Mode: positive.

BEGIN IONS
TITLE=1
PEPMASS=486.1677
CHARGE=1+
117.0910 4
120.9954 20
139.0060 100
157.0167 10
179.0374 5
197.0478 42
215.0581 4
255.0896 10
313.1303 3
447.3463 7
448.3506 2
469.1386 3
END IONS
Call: No confident formula. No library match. Eluted at 152 s.

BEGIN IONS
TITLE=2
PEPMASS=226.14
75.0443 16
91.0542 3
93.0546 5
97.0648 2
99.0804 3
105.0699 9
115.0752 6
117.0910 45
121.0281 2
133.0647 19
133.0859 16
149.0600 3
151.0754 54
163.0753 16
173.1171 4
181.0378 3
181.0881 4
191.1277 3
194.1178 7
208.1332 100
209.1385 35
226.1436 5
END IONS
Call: Low-mass fragments fit 93.0546 C3H9O3+, 75.0443 C3H7O2+. No confident formula. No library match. Eluted at 152 s.

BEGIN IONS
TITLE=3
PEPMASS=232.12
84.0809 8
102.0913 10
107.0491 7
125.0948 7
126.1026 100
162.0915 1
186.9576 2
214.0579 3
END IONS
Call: Low-mass fragments fit 126.1026 C6H12N3+, 102.0913 C5H12NO+, 84.0809 C5H10N+. No confident formula. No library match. Eluted at 153 s.

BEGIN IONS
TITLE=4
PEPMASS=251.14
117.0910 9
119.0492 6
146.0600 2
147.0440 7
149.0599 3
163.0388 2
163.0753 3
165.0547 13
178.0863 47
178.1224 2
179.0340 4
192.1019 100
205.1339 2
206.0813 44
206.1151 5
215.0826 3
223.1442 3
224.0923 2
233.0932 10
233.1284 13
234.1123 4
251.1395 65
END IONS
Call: Low-mass fragments fit 117.0910 C6H13O2+. No confident formula. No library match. Eluted at 155 s.

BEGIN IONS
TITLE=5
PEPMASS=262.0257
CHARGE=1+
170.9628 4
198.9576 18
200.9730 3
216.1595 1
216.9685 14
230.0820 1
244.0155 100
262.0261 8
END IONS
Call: No confident formula. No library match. Eluted at 158 s.

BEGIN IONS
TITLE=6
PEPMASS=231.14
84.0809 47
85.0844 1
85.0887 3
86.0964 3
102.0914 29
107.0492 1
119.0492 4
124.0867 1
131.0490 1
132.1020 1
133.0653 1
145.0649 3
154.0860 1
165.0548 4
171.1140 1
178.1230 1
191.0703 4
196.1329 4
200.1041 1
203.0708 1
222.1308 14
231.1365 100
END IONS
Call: No confident formula. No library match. Eluted at 159 s.

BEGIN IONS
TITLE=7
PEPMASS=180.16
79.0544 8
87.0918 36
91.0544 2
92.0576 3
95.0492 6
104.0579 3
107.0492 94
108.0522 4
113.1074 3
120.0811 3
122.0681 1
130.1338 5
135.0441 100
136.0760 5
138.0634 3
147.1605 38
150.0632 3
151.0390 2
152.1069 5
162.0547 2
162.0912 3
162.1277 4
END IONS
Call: Low-mass fragments fit 147.1605 C6H19N4+. No confident formula. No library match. Eluted at 161 s.

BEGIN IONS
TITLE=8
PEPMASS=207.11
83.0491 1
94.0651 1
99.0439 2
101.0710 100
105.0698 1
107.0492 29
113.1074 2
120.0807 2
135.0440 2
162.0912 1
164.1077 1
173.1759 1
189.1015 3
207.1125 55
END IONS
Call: Low-mass fragments fit 101.0710 C4H9N2O+. No confident formula. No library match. Eluted at 161 s.

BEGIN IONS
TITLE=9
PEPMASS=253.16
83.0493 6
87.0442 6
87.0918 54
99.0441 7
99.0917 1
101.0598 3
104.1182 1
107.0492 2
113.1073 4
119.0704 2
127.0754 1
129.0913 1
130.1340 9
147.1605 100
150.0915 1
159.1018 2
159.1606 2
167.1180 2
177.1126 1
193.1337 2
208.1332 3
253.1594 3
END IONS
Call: Low-mass fragments fit 87.0918 C4H11N2+, 83.0493 C5H7O+. No confident formula. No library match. Eluted at 164 s.

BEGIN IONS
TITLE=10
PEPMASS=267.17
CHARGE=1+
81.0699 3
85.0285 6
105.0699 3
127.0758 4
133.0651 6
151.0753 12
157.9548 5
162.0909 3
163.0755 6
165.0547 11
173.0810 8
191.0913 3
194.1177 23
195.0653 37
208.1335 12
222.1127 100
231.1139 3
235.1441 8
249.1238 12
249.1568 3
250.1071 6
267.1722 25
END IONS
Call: Low-mass fragments fit 85.0285 C4H5O2+. No confident formula. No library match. Eluted at 170 s.

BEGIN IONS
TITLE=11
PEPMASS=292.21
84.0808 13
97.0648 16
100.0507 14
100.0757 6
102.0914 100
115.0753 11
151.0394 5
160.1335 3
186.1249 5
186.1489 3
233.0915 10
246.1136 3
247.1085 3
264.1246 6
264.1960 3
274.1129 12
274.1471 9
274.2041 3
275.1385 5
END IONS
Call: Low-mass fragments fit 102.0914 C5H12NO+, 100.0757 C5H10NO+, 84.0808 C5H10N+. No confident formula. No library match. Eluted at 171 s.

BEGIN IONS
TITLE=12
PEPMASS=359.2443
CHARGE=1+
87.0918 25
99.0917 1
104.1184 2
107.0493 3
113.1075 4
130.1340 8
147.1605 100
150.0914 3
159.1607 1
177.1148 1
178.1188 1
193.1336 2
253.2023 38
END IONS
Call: Low-mass fragments fit 147.1605 C6H19N4+, 130.1340 C6H16N3+, 87.0918 C4H11N2+. No confident formula. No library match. Eluted at 171 s.

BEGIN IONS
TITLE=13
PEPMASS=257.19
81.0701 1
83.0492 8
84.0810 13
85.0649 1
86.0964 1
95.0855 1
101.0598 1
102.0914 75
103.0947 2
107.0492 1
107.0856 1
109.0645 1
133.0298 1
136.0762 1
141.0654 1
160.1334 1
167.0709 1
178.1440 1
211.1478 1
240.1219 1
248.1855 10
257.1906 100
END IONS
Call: Low-mass fragments fit 83.0492 C5H7O+. No confident formula. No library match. Eluted at 171 s.

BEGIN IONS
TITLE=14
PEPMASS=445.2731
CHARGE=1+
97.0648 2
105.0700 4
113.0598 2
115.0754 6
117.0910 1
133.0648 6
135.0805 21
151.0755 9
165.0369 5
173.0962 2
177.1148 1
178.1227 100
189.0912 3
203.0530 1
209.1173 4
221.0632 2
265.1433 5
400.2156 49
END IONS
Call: Low-mass fragments fit 135.0805 C9H11O+, 115.0754 C6H11O2+. No confident formula. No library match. Eluted at 174 s.

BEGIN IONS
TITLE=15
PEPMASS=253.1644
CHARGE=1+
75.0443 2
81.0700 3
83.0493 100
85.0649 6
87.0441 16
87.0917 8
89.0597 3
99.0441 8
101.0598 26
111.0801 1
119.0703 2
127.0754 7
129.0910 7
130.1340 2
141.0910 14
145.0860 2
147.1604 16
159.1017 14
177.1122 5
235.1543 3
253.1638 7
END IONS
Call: Low-mass fragments fit 147.1604 C6H19N4+, 87.0917 C4H11N2+. No confident formula. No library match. Eluted at 176 s.

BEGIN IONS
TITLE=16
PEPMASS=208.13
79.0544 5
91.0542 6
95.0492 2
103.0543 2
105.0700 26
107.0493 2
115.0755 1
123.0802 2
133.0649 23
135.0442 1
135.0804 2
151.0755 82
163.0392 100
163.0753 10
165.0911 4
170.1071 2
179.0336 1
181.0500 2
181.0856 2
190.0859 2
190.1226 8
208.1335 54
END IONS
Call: No confident formula. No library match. Eluted at 176 s.

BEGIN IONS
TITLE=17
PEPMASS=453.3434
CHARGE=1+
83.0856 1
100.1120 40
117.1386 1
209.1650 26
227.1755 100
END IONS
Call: Possibly a dimer of the ion at 227.1755. Low-mass fragments fit 100.1120 C6H14N+. No confident formula. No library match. Eluted at 177 s.

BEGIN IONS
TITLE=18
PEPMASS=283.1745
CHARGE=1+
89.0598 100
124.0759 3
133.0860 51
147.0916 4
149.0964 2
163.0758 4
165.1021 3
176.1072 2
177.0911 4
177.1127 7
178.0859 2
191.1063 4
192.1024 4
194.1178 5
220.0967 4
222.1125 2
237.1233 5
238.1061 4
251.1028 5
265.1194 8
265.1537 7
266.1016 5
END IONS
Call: Low-mass fragments fit 133.0860 C6H13O3+, 89.0598 C4H9O2+. Possible markers: 133.0860 (polyethylene glycol unit), 89.0598 (polyethylene glycol unit). No confident formula. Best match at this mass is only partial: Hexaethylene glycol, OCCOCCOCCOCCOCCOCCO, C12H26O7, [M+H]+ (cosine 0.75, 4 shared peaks). Eluted at 181 s.

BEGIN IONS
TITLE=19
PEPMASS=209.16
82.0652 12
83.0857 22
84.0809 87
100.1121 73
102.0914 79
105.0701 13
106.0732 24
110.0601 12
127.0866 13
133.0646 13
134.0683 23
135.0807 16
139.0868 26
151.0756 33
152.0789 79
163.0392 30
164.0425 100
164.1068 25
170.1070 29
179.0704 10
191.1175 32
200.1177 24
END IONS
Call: Low-mass fragments fit 102.0914 C5H12NO+. No confident formula. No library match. Eluted at 182 s.

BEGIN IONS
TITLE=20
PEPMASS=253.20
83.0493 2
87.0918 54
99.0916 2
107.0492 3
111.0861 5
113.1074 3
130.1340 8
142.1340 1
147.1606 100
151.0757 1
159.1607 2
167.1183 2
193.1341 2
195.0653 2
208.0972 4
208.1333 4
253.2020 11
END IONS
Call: Low-mass fragments fit 147.1606 C6H19N4+, 130.1340 C6H16N3+, 87.0918 C4H11N2+. No confident formula. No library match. Eluted at 191 s.

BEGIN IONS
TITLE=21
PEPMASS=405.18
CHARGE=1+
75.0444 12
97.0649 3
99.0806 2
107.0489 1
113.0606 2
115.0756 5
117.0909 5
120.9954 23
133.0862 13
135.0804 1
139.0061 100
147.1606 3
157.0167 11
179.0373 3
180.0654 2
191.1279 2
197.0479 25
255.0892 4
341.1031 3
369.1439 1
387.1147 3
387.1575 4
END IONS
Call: Low-mass fragments fit 133.0862 C6H13O3+, 115.0756 C6H11O2+, 75.0444 C3H7O2+. No confident formula. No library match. Eluted at 194 s.

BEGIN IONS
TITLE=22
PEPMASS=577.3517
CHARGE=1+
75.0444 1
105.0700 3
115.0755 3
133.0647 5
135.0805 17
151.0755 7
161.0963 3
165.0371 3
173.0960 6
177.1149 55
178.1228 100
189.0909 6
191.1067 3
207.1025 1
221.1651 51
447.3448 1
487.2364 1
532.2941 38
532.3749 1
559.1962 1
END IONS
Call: Low-mass fragments fit 135.0805 C9H11O+. No confident formula. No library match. Eluted at 194 s.

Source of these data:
Source given for the study: environmental samples
MS platform: Q Exactive
Preparation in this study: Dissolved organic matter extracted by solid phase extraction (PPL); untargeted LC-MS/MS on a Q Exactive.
Setting: coral reef incubation experiment
Extract: solid phase extraction PPL
Material: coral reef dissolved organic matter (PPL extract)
Title: Coral reef DOM - REACTOME Hawaii 2017
Tags: Coral, Incubation, Marine DOM
